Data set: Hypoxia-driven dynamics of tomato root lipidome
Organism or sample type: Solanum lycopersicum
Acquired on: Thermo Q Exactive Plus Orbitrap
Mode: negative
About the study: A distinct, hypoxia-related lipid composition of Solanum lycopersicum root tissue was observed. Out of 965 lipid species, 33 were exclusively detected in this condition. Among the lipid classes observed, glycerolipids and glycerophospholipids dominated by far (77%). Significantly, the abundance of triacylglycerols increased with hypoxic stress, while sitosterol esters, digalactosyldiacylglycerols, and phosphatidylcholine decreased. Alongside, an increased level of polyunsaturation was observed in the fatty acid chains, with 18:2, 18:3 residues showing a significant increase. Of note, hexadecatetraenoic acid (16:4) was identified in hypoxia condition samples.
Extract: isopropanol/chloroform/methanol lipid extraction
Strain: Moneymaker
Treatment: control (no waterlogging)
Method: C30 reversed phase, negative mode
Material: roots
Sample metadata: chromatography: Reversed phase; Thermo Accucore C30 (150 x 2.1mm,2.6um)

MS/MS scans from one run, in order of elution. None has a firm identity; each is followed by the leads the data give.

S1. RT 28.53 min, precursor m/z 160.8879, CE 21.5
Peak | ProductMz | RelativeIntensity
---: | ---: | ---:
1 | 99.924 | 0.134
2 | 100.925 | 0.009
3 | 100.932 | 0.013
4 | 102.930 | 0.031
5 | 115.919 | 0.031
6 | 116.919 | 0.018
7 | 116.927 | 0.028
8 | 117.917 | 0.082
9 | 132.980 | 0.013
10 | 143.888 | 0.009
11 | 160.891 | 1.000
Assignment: Reads as inorganic or metal-containing ion. Estimated probability 0.65. The spectrum may be mixed.

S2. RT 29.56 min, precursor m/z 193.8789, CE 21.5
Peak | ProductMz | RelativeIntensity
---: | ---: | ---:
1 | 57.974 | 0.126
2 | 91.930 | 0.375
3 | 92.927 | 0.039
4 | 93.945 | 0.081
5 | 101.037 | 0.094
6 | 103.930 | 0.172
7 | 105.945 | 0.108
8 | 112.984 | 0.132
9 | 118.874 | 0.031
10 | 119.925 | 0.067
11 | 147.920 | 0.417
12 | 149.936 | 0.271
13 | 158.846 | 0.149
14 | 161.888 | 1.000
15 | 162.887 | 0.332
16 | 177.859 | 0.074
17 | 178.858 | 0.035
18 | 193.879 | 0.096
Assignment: Reads as inorganic or metal-containing ion. Estimated probability 0.80. The spectrum may be mixed.

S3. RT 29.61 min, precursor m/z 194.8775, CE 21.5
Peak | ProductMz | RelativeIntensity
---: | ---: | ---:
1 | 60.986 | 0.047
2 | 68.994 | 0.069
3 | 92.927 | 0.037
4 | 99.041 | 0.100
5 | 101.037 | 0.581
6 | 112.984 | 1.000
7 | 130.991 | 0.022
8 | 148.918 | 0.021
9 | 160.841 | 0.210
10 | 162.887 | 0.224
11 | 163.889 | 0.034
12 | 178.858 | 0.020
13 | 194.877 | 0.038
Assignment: Reads as inorganic or metal-containing ion. Estimated probability 0.80. The spectrum may be mixed.
